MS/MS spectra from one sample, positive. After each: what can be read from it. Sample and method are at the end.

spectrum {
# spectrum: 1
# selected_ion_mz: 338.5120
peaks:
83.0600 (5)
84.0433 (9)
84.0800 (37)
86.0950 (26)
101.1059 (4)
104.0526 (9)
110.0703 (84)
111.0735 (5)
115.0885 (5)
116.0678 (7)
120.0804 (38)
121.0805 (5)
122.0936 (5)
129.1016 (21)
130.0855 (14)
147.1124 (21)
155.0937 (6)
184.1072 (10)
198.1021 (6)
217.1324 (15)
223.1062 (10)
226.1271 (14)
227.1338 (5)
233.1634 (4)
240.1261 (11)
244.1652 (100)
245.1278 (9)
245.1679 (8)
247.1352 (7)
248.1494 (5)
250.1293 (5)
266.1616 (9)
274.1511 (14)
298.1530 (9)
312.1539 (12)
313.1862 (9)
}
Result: Low-mass fragments fit 120.0804 C8H10N+, 86.0950 C5H12N+, 84.0800 C5H10N+, 83.0600 C4H7N2+. No formula scored well. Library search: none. RT = 126 s

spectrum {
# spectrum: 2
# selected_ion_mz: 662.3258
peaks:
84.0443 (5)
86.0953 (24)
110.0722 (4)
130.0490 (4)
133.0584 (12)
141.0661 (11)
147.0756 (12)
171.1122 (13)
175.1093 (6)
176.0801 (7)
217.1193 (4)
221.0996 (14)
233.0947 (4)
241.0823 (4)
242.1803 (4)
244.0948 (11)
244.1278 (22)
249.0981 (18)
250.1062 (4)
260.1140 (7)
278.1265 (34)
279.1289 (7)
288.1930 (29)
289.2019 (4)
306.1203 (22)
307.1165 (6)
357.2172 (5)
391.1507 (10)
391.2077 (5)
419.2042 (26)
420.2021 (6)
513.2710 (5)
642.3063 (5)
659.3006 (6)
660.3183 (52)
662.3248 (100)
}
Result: Ion formula probably C29H44N9O9+. (p = 0.78). RT = 122 s.
Peak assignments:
m/z 244.1278 C10H18N3O4+
m/z 175.1093 C10H13N3+•
m/z 171.1122 C8H15N2O2+
m/z 147.0756 C5H11N2O3+
m/z 141.0661 C6H9N2O2+
m/z 130.0490 C5H8NO3+
m/z 86.0953 C5H12N+
m/z 84.0443 C4H6NO+

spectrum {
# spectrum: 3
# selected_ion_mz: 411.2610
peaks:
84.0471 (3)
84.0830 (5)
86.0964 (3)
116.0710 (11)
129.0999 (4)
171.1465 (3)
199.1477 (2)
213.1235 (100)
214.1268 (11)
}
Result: [M+H]+ of C20H34N4O5; probably CC(C)C(N)C(=O)NC(C(=O)N1CCCC1C(=O)N1CCCC1C(=O)O)C(C)C or a near isomer. Class: Polypeptides. (p = 0.75). RT = 119 s.
Peak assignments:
m/z 213.1235 C10H17N2O3+ (C10H18N2O2 lost)
m/z 116.0710 C5H10NO2+
Candidates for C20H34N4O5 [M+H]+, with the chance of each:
CC(C)C(N)C(=O)NC(C(=O)N1CCCC1C(=O)N1CCCC1C(=O)O)C(C)C: 0.75
other: 0.25

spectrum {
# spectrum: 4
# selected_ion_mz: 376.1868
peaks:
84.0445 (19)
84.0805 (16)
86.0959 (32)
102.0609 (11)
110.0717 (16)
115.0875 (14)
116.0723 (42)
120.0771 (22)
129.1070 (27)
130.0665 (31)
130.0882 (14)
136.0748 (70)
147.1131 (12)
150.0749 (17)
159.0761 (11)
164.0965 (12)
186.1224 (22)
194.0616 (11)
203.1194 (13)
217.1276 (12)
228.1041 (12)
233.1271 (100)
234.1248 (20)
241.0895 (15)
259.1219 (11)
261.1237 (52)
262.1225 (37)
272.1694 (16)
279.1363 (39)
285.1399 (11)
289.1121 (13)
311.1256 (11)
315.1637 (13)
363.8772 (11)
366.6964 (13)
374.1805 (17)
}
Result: Ion formula probably C19H26N3O5+. (p = 0.56). RT = 117 s.
Peak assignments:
m/z 279.1363 C17H17N3O+•
m/z 262.1225 C18H16NO+ (CH10N2O4 lost)
m/z 261.1237 C14H17N2O3+ (C5H9NO2 lost)
m/z 259.1219 C18H15N2+ (CH11NO5 lost)
m/z 241.0895 C18H11N+•
m/z 233.1271 C13H17N2O2+ (C6H9NO3 lost)
m/z 186.1224 C8H16N3O2+ (C11H10O3 lost)
m/z 159.0761 C6H11N2O3+
m/z 150.0749 C5H12NO4+
m/z 147.1131 C6H15N2O2+
m/z 136.0748 C8H10NO+
m/z 120.0771 C3H10N3O2+
m/z 115.0875 C5H11N2O+
m/z 110.0717 C5H8N3+
m/z 86.0959 C5H12N+
m/z 84.0805 C5H10N+
m/z 84.0445 C4H6NO+
Candidates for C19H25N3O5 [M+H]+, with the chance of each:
Pro-Tyr-Pro, O=C(NC(Cc1ccc(O)cc1)C(=O)N1CCCC1C(=O)O)C1CCCN1: 0.19
O=C(NC(Cc1ccccc1O)C(=O)N1CCCC1C(=O)O)C1CCCN1 (in silico): 0.03
O=C(NC(Cc1cccc(O)c1)C(=O)N1CCCC1C(=O)O)C1CCCN1 (in silico): 0.03
other: 0.75

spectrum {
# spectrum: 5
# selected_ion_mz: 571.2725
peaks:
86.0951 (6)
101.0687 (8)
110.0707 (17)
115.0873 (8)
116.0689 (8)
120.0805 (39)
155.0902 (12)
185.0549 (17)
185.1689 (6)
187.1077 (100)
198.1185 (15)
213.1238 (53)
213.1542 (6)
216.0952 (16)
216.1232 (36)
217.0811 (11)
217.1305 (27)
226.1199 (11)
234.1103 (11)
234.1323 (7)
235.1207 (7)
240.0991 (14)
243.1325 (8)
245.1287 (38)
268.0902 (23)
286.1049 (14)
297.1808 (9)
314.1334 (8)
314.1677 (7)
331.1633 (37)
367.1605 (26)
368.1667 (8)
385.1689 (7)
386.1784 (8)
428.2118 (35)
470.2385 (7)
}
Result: Ion formula probably C24H39N6O10+. (p = 0.59). RT = 116 s.
Peak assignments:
m/z 428.2118 C18H30N5O7+ (C6H9NO3 lost)
m/z 331.1633 C18H23N2O4+
m/z 314.1334 C13H20N3O6+
m/z 245.1287 C14H17N2O2+
m/z 243.1325 C11H19N2O4+
m/z 235.1207 C16H15N2+
m/z 234.1323 C10H20NO5+
m/z 216.0952 C6H12N6O3+•
m/z 213.1238 C10H17N2O3+
m/z 187.1077 C8H15N2O3+
m/z 185.0549 C7H9N2O4+
m/z 120.0805 C8H10N+
m/z 115.0873 C5H11N2O+
m/z 110.0707 C5H8N3+
m/z 86.0951 C5H12N+

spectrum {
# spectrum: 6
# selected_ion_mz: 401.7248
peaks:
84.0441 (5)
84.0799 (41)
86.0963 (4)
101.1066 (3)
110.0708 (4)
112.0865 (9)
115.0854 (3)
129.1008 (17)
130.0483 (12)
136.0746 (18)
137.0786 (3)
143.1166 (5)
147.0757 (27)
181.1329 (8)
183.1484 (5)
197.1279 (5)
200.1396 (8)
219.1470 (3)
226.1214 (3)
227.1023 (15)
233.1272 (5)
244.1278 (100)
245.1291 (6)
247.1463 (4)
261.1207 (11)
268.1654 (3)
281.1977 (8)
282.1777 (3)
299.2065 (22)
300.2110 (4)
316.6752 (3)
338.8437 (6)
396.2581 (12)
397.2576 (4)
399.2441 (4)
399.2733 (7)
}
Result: Low-mass fragments fit 147.0757 C5H11N2O3+, 84.0799 C5H10N+, 84.0441 C4H6NO+. No formula scored well. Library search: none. RT = 127 s

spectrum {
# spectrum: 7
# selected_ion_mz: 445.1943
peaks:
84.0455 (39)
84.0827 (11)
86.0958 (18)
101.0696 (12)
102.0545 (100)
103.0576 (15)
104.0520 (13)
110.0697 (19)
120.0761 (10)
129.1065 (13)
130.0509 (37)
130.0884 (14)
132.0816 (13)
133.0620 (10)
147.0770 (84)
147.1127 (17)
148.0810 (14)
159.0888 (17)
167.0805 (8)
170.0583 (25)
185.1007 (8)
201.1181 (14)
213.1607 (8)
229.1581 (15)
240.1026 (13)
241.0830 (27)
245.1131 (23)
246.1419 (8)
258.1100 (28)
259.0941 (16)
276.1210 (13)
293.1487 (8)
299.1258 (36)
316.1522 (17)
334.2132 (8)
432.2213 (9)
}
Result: Mass differences fit C5H7NO3 to 316.1522. Low-mass fragments fit 132.0816 C9H10N+, 102.0545 C4H8NO2+, 101.0696 C4H9N2O+, 86.0958 C5H12N+. No formula scored well. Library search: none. RT = 115 s

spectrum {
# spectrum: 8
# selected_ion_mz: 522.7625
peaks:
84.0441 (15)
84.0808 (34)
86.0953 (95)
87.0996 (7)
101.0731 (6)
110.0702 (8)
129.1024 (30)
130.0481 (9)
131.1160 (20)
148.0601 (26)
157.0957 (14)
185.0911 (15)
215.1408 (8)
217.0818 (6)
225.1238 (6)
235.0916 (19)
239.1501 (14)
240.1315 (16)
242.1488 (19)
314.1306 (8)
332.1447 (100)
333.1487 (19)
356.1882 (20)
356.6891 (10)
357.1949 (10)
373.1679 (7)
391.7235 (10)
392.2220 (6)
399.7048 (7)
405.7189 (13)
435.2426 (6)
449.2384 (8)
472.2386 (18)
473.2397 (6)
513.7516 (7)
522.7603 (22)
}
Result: Low-mass fragments fit 86.0953 C5H12N+, 84.0808 C5H10N+, 84.0441 C4H6NO+. No formula scored well. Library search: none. RT = 126 s

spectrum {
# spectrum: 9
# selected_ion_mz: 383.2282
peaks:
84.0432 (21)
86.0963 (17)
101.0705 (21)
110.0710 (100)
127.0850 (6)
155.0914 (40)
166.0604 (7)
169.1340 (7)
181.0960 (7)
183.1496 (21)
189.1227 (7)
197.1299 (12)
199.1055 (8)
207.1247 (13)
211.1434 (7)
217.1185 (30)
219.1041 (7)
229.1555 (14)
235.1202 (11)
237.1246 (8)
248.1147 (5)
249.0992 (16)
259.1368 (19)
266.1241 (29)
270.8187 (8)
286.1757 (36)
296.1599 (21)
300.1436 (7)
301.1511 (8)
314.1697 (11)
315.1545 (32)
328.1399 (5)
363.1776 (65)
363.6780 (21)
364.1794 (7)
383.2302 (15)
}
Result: Likely formula C18H30N4O5 ([M+H]+, ion C18H31N4O5+). Class: Polypeptides. This scan alone may not settle the call. (p = 0.92). RT = 124 s.
Peak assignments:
m/z 383.2302 C18H31N4O5+ (precursor)
m/z 315.1545 C17H21N3O3+•
m/z 314.1697 C14H24N3O5+ (C4H7N lost)
m/z 301.1511 C12H21N4O5+ (C6H10 lost)
m/z 296.1599 C14H22N3O4+ (C4H9NO lost)
m/z 286.1757 C13H24N3O4+ (C5H7NO lost)
m/z 266.1241 C13H18N2O4+•
m/z 249.0992 C13H15NO4+•
m/z 235.1202 C13H17NO3+•
m/z 229.1555 C11H21N2O3+ (C7H10N2O2 lost)
m/z 217.1185 C9H17N2O4+ (C9H14N2O lost)
m/z 211.1434 C11H19N2O2+ (C7H12N2O3 lost)
m/z 189.1227 C8H17N2O3+ (C10H14N2O2 lost)
m/z 183.1496 C10H19N2O+
m/z 181.0960 C9H13N2O2+
m/z 169.1340 C9H17N2O+
m/z 166.0604 C7H8N3O2+
m/z 155.0914 C6H11N4O+
m/z 127.0850 C6H11N2O+
m/z 110.0710 C5H8N3+
m/z 101.0705 C4H9N2O+
m/z 86.0963 C5H12N+
m/z 84.0432 C4H6NO+
Candidates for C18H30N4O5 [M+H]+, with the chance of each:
CC(C)CC(NC(=O)C1CCCN1C(=O)CNC(=O)C1CCCN1)C(=O)O (in silico): 0.07
CCC(C)C(NC(=O)C1CCCN1C(=O)CNC(=O)C1CCCN1)C(=O)O (in silico): 0.07
other: 0.86

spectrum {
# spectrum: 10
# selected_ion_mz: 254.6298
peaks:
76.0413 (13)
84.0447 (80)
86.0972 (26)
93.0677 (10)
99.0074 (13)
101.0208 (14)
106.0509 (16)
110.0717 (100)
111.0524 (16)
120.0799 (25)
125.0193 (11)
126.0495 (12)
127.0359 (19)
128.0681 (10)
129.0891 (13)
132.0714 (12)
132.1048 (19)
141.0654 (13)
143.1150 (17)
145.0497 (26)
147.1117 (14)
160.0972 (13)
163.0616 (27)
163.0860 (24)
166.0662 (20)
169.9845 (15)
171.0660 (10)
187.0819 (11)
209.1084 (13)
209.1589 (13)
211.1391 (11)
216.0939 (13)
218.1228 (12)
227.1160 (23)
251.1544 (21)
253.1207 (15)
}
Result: No formula scored well. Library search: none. RT = 119 s

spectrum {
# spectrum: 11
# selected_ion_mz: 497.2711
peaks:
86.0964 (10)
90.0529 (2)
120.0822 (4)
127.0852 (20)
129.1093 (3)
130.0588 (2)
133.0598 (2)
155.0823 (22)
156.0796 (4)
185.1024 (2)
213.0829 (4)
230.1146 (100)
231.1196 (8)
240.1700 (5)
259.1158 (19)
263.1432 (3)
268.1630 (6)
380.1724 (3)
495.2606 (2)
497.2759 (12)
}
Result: Tentatively CCC(C)C(NC(=O)C1CCCN1C(=O)CN)C(=O)N1CCCC1C(=O)NC(CC(N)=O)C(=O)O or a related isomer (C22H36N6O7, [M+H]+). Class: Polypeptides. (p = 0.52). RT = 117 s.
Peak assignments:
m/z 497.2759 C22H37N6O7+ (precursor)
m/z 240.1700 C12H22N3O2+
m/z 213.0829 C4H13N4O6+
m/z 156.0796 C11H10N+
m/z 155.0823 C7H11N2O2+
m/z 86.0964 C5H12N+
Candidates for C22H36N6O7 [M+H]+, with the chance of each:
CCC(C)C(NC(=O)C1CCCN1C(=O)CN)C(=O)N1CCCC1C(=O)NC(CC(N)=O)C(=O)O: 0.30
CC(C)CC(NC(=O)C1CCCN1C(=O)CN)C(=O)N1CCCC1C(=O)NC(CC(N)=O)C(=O)O (in silico): 0.10
other: 0.60

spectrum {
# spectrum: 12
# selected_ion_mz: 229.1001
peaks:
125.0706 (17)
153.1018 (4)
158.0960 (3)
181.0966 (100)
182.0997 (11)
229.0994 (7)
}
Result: Tentatively cyclo(methionylpropyl), CSCCC1NC(=O)C2CCCN2C1=O or a related isomer (C10H16N2O2S, [M+H]+). (p = 0.60). RT = 129 s.
Peak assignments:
m/z 229.0994 C10H17N2O2S+ (precursor)
m/z 181.0966 C9H13N2O2+ (CH4S lost)
m/z 125.0706 C6H9N2O+ (C4H8OS lost)
Candidates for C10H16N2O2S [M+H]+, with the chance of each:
cyclo(methionylpropyl), CSCCC1NC(=O)C2CCCN2C1=O: 0.60
other: 0.40

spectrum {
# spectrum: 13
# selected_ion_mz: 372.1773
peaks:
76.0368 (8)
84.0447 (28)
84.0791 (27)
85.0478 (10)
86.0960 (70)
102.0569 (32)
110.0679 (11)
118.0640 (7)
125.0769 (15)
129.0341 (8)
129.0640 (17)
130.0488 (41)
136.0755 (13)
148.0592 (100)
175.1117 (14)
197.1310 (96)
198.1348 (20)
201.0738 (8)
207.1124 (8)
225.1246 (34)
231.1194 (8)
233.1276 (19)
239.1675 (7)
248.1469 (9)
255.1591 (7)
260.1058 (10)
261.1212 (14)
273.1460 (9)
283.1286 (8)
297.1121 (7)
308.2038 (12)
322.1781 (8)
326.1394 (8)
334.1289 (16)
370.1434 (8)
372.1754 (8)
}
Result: Likely formula C16H25N3O7 ([M+H]+, ion C16H26N3O7+). This scan alone may not settle the call. (p = 0.72). RT = 120 s.
Peak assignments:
m/z 372.1754 C16H26N3O7+ (precursor)
m/z 283.1286 C13H19N2O5+ (C3H7NO2 lost)
m/z 261.1212 C14H17N2O3+ (C2H9NO4 lost)
m/z 255.1591 C14H23O4+ (C2H3N3O3 lost)
m/z 248.1469 C11H22NO5+ (C5H4N2O2 lost)
m/z 233.1276 C13H17N2O2+ (C3H9NO5 lost)
m/z 225.1246 C14H15N3+•
m/z 207.1124 C11H15N2O2+ (C5H11NO5 lost)
m/z 197.1310 C15H17+ (CH9N3O7 lost)
m/z 175.1117 C12H15O+ (C4H11N3O6 lost)
m/z 148.0592 C5H10NO4+
m/z 136.0755 C8H10NO+
m/z 130.0488 C5H8NO3+
m/z 129.0341 C9H5O+
m/z 118.0640 C8H8N+
m/z 86.0960 C5H12N+
m/z 84.0447 C4H6NO+

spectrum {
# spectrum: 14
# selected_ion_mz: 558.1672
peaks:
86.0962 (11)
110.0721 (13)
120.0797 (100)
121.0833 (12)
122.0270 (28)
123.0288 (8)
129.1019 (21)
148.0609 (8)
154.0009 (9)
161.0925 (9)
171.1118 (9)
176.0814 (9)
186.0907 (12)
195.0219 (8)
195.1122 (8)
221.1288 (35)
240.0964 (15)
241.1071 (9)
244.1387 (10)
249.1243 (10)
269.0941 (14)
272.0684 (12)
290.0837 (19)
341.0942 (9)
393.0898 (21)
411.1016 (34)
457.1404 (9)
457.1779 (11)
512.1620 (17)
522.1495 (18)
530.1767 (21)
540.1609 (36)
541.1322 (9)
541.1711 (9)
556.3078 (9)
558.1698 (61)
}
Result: Likely formula C22H31N5O8S2 ([M+H]+, ion C22H32N5O8S2+). (p = 0.79). RT = 123 s.
Peak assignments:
m/z 558.1698 C22H32N5O8S2+ (precursor)
m/z 522.1495 C22H28N5O6S2+ (2 H2O lost)
m/z 512.1620 C21H30N5O6S2+ (CH2O2 lost)
m/z 244.1387 C9H18N5O3+
m/z 240.0964 C10H14N3O4+
m/z 221.1288 C12H17N2O2+
m/z 195.1122 C10H15N2O2+
m/z 186.0907 C12H12NO+
m/z 176.0814 C9H10N3O+
m/z 171.1118 C8H15N2O2+
m/z 161.0925 C6H13N2O3+
m/z 129.1019 C6H13N2O+
m/z 122.0270 C3H8NO2S+
m/z 120.0797 C8H10N+
m/z 86.0962 C5H12N+

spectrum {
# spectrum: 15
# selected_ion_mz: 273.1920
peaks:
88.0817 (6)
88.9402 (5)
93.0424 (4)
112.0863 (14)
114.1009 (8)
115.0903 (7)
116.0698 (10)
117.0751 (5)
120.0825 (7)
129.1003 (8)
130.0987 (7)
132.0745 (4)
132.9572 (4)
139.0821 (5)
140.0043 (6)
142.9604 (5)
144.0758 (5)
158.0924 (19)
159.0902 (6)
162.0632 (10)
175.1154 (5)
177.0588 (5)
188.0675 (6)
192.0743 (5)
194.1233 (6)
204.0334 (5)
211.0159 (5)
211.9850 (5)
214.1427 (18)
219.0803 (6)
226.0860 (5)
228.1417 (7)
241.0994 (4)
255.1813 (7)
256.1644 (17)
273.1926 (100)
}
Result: Likely formula C12H24N4O3 ([M+H]+, ion C12H25N4O3+). RT = 118 s

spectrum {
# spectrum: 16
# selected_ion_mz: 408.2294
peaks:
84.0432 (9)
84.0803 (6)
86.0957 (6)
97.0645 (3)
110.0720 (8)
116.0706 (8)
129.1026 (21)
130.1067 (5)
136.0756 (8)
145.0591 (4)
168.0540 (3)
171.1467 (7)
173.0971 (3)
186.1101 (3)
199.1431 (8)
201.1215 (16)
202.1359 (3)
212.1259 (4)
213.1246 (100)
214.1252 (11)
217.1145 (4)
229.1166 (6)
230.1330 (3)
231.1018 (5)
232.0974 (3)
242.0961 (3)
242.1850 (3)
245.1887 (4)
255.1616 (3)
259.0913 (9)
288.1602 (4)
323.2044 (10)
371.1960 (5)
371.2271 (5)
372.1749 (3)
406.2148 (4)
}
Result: Low-mass fragments fit 129.1026 C6H13N2O+, 116.0706 C5H10NO2+, 86.0957 C5H12N+, 84.0803 C5H10N+. No formula scored well. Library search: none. RT = 119 s

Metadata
Source given for the study: Homo sapiens
MS platform: maXis
Study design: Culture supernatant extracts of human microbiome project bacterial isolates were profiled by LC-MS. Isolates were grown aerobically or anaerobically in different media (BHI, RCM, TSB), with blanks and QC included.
Extract: SPE, 100% methanol elution
Method: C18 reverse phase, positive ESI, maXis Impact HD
Medium: tryptic soy broth
Material: culture supernatant
Setting: anaerobic
Strain: Bifidobacterium breve JCP7499
Project: HMP cultures full set
